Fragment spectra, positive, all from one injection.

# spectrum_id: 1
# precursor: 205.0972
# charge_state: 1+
  picco 84.044 int. 6 "C4H6NO+"
  picco 118.065 int. 8 "C8H8N+ (piece *c1c[nH]c2ccccc12)"
  picco 120.081 int. 4 "C8H10N+ (C3H3NO2 lost)"
  picco 126.055 int. 9 "C6H8NO2+ (C5H5N lost)"
  picco 132.081 int. 5 "C9H10N+ (piece *Cc1c[nH]c2ccccc12)"
  picco 138.055 int. 7 "C7H8NO2+ (C4H5N lost)"
  picco 144.081 int. 13 "C10H10N+ (CH3NO2 lost)"
  picco 146.060 int. 77 "C9H8NO+ (C2H5NO lost)"
  picco 147.064 int. 8
  picco 159.092 int. 7 "C10H11N2+ tryptophan immonium"
  picco 170.060 int. 4
  picco 178.050 int. 54
  picco 188.071 int. 100 "C11H10NO2+ (NH3 lost)"
  picco 189.074 int. 16
$$$$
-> Likely Tryptophan, NC(Cc1c[nH]c2ccccc12)C(=O)O (C11H12N2O2, [M+H]+). Likely class: Indoles and derivatives. Estimated probability 0.88. tR 89 s.
Ranked candidates for C11H12N2O2 [M+H]+: Tryptophan, NC(Cc1c[nH]c2ccccc12)C(=O)O, p=88% | none of these, p=12%

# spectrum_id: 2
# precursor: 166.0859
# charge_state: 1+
  picco 67.055 int. 29 "C5H7+ (C4H5NO2 lost)"
  picco 74.024 int. 4 "C2H4NO2+ (C7H8 lost)"
  picco 84.960 int. 65
  picco 93.070 int. 4 "C7H9+ (piece *Cc1ccccc1)"
  picco 95.049 int. 13 "C6H7O+ (C3H5NO lost)"
  picco 102.970 int. 15
  picco 103.055 int. 4
  picco 107.050 int. 3
  picco 107.087 int. 4
  picco 116.966 int. 5
  picco 120.046 int. 3
  picco 120.081 int. 100 "C8H10N+ phenylalanine immonium"
  picco 120.981 int. 8
  picco 121.066 int. 4
  picco 121.086 int. 10
  picco 121.101 int. 5
  picco 122.061 int. 3
  picco 124.087 int. 4
  picco 126.056 int. 7
  picco 131.051 int. 3
  picco 138.055 int. 60 "C7H8NO2+ (C2H4 lost)"
  picco 139.059 int. 6
  picco 139.983 int. 4
  picco 142.967 int. 20
  picco 143.969 int. 3
  picco 143.999 int. 4
  picco 149.073 int. 3
  picco 166.088 int. 6 "precursor"
$$$$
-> Likely Phenylalanine, NC(Cc1ccccc1)C(=O)O (C9H11NO2, [M+H]+). Estimated probability 0.71. tR 89 s.
Ranked candidates for C9H11NO2 [M+H]+: Phenylalanine, NC(Cc1ccccc1)C(=O)O, p=71% | 2-amino-2-cyclohepta-2,4,6-trien-1-ylacetic acid, NC(C(=O)O)C1C=CC=CC=C1, p=4% | none of these, p=25%

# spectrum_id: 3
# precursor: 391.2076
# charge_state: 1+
  picco 57.070 int. 5 "C4H9+"
  picco 70.065 int. 6 "C4H8N+"
  picco 71.086 int. 7 "C5H11+"
  picco 86.096 int. 22 "C5H12N+"
  picco 116.071 int. 38 "C5H10NO2+"
  picco 128.107 int. 5 "C7H14NO+"
  picco 149.023 int. 46 "C8H5O3+"
  picco 164.107 int. 27 "C10H14NO+"
  picco 166.053 int. 5
  picco 170.081 int. 5 "C8H12NO3+"
  picco 184.097 int. 5 "C9H14NO3+"
  picco 194.081 int. 7 "C10H12NO3+"
  picco 194.118 int. 9 "C11H16NO2+"
  picco 210.113 int. 6 "C11H16NO3+"
  picco 212.128 int. 16 "C11H18NO3+"
  picco 213.135 int. 5
  picco 229.154 int. 23 "C11H21N2O3+"
  picco 230.138 int. 94 "C11H20NO4+"
  picco 231.142 int. 14
  picco 242.102 int. 8 "C11H16NO5+"
  picco 307.164 int. 100 "C16H23N2O4+ (CH8O4 lost)"
  picco 308.167 int. 22
  picco 337.175 int. 9 "C17H25N2O5+ (3 H2O lost)"
  picco 355.186 int. 96 "C17H27N2O6+ (2 H2O lost)"
  picco 356.189 int. 24
  picco 373.197 int. 24 "C17H29N2O7+ (H2O lost)"
  picco 374.200 int. 6
  picco 391.207 int. 12 "precursor"
$$$$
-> Likely formula C17H30N2O8 ([M+H]+, ion C17H31N2O8+). Likely class: Carboxylic acids and derivatives. This scan alone may not settle the call. Estimated probability 0.91. tR 90 s.
Ranked candidates for C17H30N2O8 [M+H]+: CC(C)CC(NCC(=O)C(O)C(O)C(O)CO)C(=O)N1CCCC1C(=O)O (in silico), p=13% | none of these, p=87%

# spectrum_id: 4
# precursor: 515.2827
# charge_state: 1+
  picco 70.065 int. 100 "C4H8N+"
  picco 72.082 int. 12 "C4H10N+"
  picco 86.096 int. 51 "C5H12N+"
  picco 116.072 int. 4 "C5H10NO2+"
  picco 136.077 int. 8 "C8H10NO+"
  picco 141.095 int. 3
  picco 141.103 int. 19 "C7H13N2O+"
  picco 155.083 int. 4 "C7H11N2O2+"
  picco 169.097 int. 25 "C8H13N2O2+"
  picco 173.093 int. 3
  picco 183.151 int. 4
  picco 187.073 int. 3
  picco 187.110 int. 3
  picco 199.109 int. 6 "C9H15N2O3+"
  picco 203.103 int. 53
  picco 217.121 int. 12
  picco 227.104 int. 4
  picco 228.137 int. 4
  picco 242.154 int. 13 "C16H20NO+"
  picco 274.142 int. 3
  picco 302.134 int. 19 "C12H20N3O6+"
  picco 515.284 int. 3 "precursor"
$$$$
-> Tentative composition C22H39N6O8+. This ion alone may not settle the call. Estimated probability 0.50. tR 90 s.

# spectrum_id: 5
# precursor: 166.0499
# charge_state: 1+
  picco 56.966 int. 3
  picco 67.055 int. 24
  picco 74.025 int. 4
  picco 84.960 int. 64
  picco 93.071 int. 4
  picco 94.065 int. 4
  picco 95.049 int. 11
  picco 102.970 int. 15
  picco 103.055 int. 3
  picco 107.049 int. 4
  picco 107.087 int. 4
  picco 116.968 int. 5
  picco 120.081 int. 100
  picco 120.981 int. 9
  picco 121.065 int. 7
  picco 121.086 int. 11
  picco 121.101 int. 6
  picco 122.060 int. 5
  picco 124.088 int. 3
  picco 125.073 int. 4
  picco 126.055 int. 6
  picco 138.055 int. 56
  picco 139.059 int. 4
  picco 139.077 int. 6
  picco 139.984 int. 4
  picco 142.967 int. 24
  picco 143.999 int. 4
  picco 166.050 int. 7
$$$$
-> Tentative composition C8H8NO3+. This spectrum alone may not be enough to confirm it. Much of the strong signal is not assigned to this ion. tR 91 s.

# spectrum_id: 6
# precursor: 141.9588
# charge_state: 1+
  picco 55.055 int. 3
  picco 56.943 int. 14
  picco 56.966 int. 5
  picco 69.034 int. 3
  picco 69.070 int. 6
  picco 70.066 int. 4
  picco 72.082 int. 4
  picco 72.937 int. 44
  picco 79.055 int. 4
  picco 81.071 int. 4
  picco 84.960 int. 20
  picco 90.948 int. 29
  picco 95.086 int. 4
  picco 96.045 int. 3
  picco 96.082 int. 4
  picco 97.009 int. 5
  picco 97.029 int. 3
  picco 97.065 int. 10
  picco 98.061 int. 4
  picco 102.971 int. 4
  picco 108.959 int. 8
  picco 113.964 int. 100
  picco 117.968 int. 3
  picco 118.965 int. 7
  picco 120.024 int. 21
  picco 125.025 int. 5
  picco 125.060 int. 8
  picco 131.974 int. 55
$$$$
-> Reads as inorganic or metal-containing ion. Estimated probability 0.80. tR 92 s.

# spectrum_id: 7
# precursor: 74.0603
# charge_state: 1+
  picco 56.050 int. 70 "C3H6N+ (H2O lost)"
  picco 56.965 int. 10
  picco 57.034 int. 38 "C3H5O+ (NH3 lost)"
  picco 58.029 int. 6 "C2H4NO+ (CH4 lost)"
  picco 59.522 int. 7
  picco 68.527 int. 5
  picco 71.029 int. 8
  picco 74.060 int. 100 "precursor"
$$$$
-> Likely formula C3H7NO ([M+H]+, ion C3H8NO+). Estimated probability 0.99. tR 93 s.
Ranked candidates for C3H7NO [M+H]+: Aminoacetone, CC(=O)CN, p=27% | Propanamide, CCC(N)=O, p=4% | 3-Aminopropanal, NCCC=O, p=3% | none of these, p=66%

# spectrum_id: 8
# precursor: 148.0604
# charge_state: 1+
  picco 55.019 int. 6 "C3H3O+ (C2H7NO3 lost)"
  picco 56.050 int. 9 "C3H6N+ (C2H4O4 lost)"
  picco 79.055 int. 6
  picco 84.044 int. 100 "C4H6NO+ (CH2O2 + H2O lost)"
  picco 84.081 int. 42
  picco 85.049 int. 6
  picco 85.085 int. 5
  picco 91.054 int. 9
  picco 93.070 int. 10
  picco 102.055 int. 32 "C4H8NO2+ (CH2O2 lost)"
  picco 105.071 int. 6
  picco 105.963 int. 14
  picco 107.050 int. 6
  picco 107.952 int. 8
  picco 116.967 int. 10
  picco 119.050 int. 6
  picco 121.029 int. 15
  picco 121.066 int. 12
  picco 121.966 int. 12
  picco 122.019 int. 20
  picco 123.966 int. 9
  picco 124.016 int. 7
  picco 125.963 int. 11
  picco 126.973 int. 5
  picco 130.050 int. 30 "C5H8NO3+ (H2O lost)"
  picco 130.087 int. 19
  picco 130.968 int. 7
  picco 148.063 int. 7
$$$$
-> Likely formula C5H9NO4 ([M+H]+, ion C5H10NO4+). This scan alone may not settle the call. Estimated probability 0.84. tR 93 s.
Ranked candidates for C5H9NO4 [M+H]+: glutamic acid, NC(CCC(=O)O)C(=O)O, p=32% | 4-Hydroxyglutamate semialdehyde, NC(CC(O)C=O)C(=O)O, p=7% | none of these, p=61%

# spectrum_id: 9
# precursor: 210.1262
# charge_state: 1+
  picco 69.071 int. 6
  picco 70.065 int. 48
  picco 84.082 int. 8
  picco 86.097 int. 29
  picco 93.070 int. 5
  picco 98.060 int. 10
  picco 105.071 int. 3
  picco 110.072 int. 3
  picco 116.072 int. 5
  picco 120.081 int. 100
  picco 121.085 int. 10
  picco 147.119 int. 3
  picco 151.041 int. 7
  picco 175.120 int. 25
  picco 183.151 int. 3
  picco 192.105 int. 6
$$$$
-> Tentative formulas, best first: C15H16N+ (score 0.50, explains 61%). Small ions: 120.081 C8H10N+, 86.097 C5H12N+, 84.082 C5H10N+, 70.065 C4H8N+, 69.071 C5H9+. Often a marker: 120.081 (phenylalanine immonium), 86.097 (leucine or isoleucine immonium), 70.065 (proline immonium); isomers are possible. tR 93 s.

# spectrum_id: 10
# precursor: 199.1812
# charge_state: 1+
  picco 69.070 int. 16 "C5H9+"
  picco 70.065 int. 19 "C4H8N+"
  picco 72.082 int. 11 "C4H10N+"
  picco 74.097 int. 100 "C4H12N+"
  picco 83.086 int. 9 "C6H11+"
  picco 84.081 int. 23 "C5H10N+"
  picco 86.097 int. 62 "C5H12N+"
  picco 88.969 int. 10
  picco 95.050 int. 9 "C6H7O+"
  picco 100.076 int. 32 "C5H10NO+ (C6H13N lost)"
  picco 110.073 int. 15
  picco 114.056 int. 9
  picco 125.004 int. 11
  picco 128.952 int. 34
  picco 129.104 int. 11
  picco 131.976 int. 10
  picco 135.948 int. 10
  picco 138.092 int. 44
  picco 141.056 int. 8
  picco 146.962 int. 26
  picco 153.958 int. 10
  picco 155.976 int. 9
  picco 158.963 int. 14
  picco 165.055 int. 19
  picco 176.983 int. 11
  picco 177.958 int. 8
  picco 182.084 int. 12
  picco 199.181 int. 31 "precursor"
$$$$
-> Likely formula C11H22N2O ([M+H]+, ion C11H23N2O+). Estimated probability 0.73. tR 94 s.

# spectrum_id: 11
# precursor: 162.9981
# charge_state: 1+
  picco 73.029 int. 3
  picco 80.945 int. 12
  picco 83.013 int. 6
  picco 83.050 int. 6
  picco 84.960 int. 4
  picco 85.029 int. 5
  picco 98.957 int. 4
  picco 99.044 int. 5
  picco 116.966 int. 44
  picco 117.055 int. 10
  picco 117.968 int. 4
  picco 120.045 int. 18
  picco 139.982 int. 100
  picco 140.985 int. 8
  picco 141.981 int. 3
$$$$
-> Reads as inorganic or metal-containing ion. Estimated probability 0.80. tR 94 s.

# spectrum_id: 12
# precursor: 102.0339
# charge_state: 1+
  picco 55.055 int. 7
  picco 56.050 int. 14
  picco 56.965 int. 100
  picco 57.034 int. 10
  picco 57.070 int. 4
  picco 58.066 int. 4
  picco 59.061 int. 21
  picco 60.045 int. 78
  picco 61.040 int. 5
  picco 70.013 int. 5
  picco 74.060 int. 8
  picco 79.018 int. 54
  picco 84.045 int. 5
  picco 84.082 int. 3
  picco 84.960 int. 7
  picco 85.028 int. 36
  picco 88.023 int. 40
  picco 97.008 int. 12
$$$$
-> Not annotated. tR 96 s.

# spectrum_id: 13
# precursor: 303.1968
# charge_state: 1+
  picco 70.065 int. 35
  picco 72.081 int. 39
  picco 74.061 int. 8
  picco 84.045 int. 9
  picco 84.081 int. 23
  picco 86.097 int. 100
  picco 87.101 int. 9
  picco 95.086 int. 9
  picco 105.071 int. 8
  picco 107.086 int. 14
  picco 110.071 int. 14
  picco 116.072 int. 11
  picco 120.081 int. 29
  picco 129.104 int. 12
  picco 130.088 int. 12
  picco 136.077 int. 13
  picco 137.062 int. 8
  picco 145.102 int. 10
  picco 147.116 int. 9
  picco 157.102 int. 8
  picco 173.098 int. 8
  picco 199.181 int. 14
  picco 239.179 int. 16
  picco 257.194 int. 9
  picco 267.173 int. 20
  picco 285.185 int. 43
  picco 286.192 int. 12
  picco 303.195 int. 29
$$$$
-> Small ions: 145.102 C11H13+, 107.086 C8H11+, 105.071 C8H9+, 95.086 C7H11+, 86.097 C5H12N+, 84.081 C5H10N+, 84.045 C4H6NO+, 74.061 C3H8NO+, 72.081 C4H10N+, 70.065 C4H8N+. Often a marker: 86.097 (leucine or isoleucine immonium), 84.081 (lysine or pipecolate immonium), 70.065 (proline immonium); isomers are possible. tR 96 s.

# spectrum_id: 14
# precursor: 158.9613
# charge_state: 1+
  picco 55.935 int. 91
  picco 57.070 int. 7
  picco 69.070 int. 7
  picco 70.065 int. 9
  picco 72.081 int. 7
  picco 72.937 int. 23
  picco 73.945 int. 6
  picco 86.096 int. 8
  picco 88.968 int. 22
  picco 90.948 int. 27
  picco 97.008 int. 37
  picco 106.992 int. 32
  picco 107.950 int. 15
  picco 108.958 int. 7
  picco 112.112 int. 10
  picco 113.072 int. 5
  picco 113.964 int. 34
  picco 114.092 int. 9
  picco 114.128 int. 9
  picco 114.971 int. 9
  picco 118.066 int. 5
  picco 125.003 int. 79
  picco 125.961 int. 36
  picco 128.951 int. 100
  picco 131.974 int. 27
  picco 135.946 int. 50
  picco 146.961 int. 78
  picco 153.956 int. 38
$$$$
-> Reads as inorganic or metal-containing ion. Estimated probability 0.80. tR 97 s.

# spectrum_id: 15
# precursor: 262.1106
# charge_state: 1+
  picco 56.050 int. 5 "C3H6N+"
  picco 67.055 int. 13 "C5H7+"
  picco 69.070 int. 8 "C5H9+"
  picco 70.065 int. 40 "C4H8N+"
  picco 72.082 int. 3
  picco 81.070 int. 5 "C6H9+"
  picco 84.081 int. 3
  picco 86.096 int. 10 "C5H12N+"
  picco 95.086 int. 4
  picco 104.053 int. 12 "C4H10NS+"
  picco 109.101 int. 100 "C8H13+"
  picco 110.105 int. 10
  picco 116.017 int. 4
  picco 116.071 int. 70 "C5H10NO2+"
  picco 120.081 int. 57 "C8H10N+"
  picco 123.117 int. 42 "C9H15+"
  picco 124.120 int. 6
  picco 126.022 int. 20 "C2H8NO3S+"
  picco 137.096 int. 4
  picco 151.114 int. 4
  picco 169.125 int. 5
  picco 178.053 int. 5 "C6H12NO3S+ (C5H8O lost)"
  picco 206.048 int. 15 "C7H12NO4S+ (C4H8 lost)"
  picco 217.064 int. 10
  picco 241.032 int. 3
  picco 244.158 int. 4
  picco 259.039 int. 8
$$$$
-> Composition C11H20NO4S+; not identified further. This scan alone may not settle the call. Estimated probability 0.97. tR 97 s.

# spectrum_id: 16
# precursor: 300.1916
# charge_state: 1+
  picco 70.065 int. 100 "C4H8N+"
  picco 71.069 int. 4
  picco 72.081 int. 13 "C4H10N+"
  picco 74.061 int. 4
  picco 84.045 int. 7 "C4H6NO+"
  picco 84.081 int. 9 "C5H10N+"
  picco 86.097 int. 66 "C5H12N+"
  picco 89.060 int. 9
  picco 90.056 int. 4
  picco 110.072 int. 6 "C5H8N3+"
  picco 116.071 int. 33 "C5H10NO2+"
  picco 120.082 int. 5
  picco 128.072 int. 4
  picco 129.104 int. 5
  picco 130.051 int. 4
  picco 133.087 int. 4
  picco 141.102 int. 28 "C7H13N2O+"
  picco 148.004 int. 11
  picco 157.134 int. 12 "C8H17N2O+"
  picco 158.118 int. 16 "C8H16NO2+"
  picco 169.097 int. 26 "C8H13N2O2+"
  picco 187.111 int. 5
  picco 199.181 int. 12 "C11H23N2O+"
  picco 203.142 int. 5
  picco 227.179 int. 5
  picco 283.178 int. 5
  picco 284.092 int. 11
  picco 300.191 int. 9 "precursor"
$$$$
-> [M+H]+ of C14H25N3O4; a weak lead is Ala-Pro-Ile, CCC(C)C(NC(=O)C1CCCN1C(=O)C(C)N)C(=O)O or something close to it. Estimated probability 0.51. tR 97 s.
Ranked candidates for C14H25N3O4 [M+H]+: Ala-Pro-Ile, CCC(C)C(NC(=O)C1CCCN1C(=O)C(C)N)C(=O)O, p=10% | Ala-Pro-Leu, CC(C)CC(NC(=O)C1CCCN1C(=O)C(C)N)C(=O)O, p=5% | none of these, p=85%

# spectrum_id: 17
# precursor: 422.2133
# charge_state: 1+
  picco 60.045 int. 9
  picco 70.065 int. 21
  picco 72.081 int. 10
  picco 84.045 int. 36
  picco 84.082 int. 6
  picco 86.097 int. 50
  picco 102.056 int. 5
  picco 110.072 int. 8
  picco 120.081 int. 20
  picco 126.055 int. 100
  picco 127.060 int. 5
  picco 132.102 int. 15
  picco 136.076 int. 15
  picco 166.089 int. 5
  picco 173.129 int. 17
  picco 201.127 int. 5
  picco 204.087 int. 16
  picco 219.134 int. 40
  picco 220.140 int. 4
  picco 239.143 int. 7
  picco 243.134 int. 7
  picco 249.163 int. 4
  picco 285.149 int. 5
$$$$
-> Losses from the precursor: C8H13NO5 to 219.134. Small ions: 120.081 C8H10N+, 86.097 C5H12N+, 84.082 C5H10N+, 84.045 C4H6NO+, 72.081 C4H10N+, 70.065 C4H8N+, 60.045 C2H6NO+. Often a marker: 120.081 (phenylalanine immonium), 86.097 (leucine or isoleucine immonium), 84.045 (glutamate or glutamine fragment); isomers are possible. tR 97 s.

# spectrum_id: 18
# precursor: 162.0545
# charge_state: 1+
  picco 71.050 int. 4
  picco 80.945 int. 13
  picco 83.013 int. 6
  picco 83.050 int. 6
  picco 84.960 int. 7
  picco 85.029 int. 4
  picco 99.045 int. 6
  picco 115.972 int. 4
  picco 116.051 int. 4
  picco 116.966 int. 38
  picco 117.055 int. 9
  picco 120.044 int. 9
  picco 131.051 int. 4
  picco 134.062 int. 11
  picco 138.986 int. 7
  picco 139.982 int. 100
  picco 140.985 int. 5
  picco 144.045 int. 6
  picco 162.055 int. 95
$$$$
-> Composition C9H8NO2+; not identified further. Much of the strong signal is not assigned to this ion. tR 99 s.

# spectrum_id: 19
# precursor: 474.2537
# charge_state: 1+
  picco 70.065 int. 82 "C4H8N+"
  picco 72.081 int. 66 "C4H10N+"
  picco 74.061 int. 14 "C3H8NO+"
  picco 84.045 int. 25 "C4H6NO+"
  picco 84.082 int. 7 "C5H10N+"
  picco 86.097 int. 100 "C5H12N+"
  picco 87.101 int. 5
  picco 102.056 int. 29 "C4H8NO2+"
  picco 110.072 int. 6 "C5H8N3+"
  picco 115.088 int. 17
  picco 116.072 int. 7 "C5H10NO2+"
  picco 118.087 int. 16 "C5H12NO2+"
  picco 126.057 int. 13
  picco 132.103 int. 14
  picco 136.077 int. 7
  picco 143.083 int. 17
  picco 159.078 int. 7 "C6H11N2O3+"
  picco 183.115 int. 13
  picco 187.074 int. 6
  picco 187.111 int. 14 "C13H15O+"
  picco 201.090 int. 5 "C13H13O2+"
  picco 201.127 int. 20 "C14H17O+"
  picco 215.143 int. 6 "C15H19O+"
  picco 228.137 int. 6 "C15H18NO+"
  picco 229.120 int. 28 "C10H17N2O4+"
  picco 229.154 int. 32 "C11H21N2O3+"
  picco 243.137 int. 6
  picco 246.147 int. 6
$$$$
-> Tentative composition C20H36N5O8+. Estimated probability 0.51. tR 99 s.

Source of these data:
Organism or sample type: Mus musculus
Mass spectrometer: Q-Exactive
Preparation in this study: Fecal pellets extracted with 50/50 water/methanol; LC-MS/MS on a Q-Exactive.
Sample: genotype: LDLR knockout; treatment: room air control; setting: On counter; extract: 50/50 water/methanol; latitude and longitude as deposited: 32.84 N, 117.26 W; medium: high-fat diet; material: feces; dose: 6 weeks; cage: 7; time: collection 10
Project: Mouse Fecal Metabolites
Keywords: Mouse, Fecal, Feces
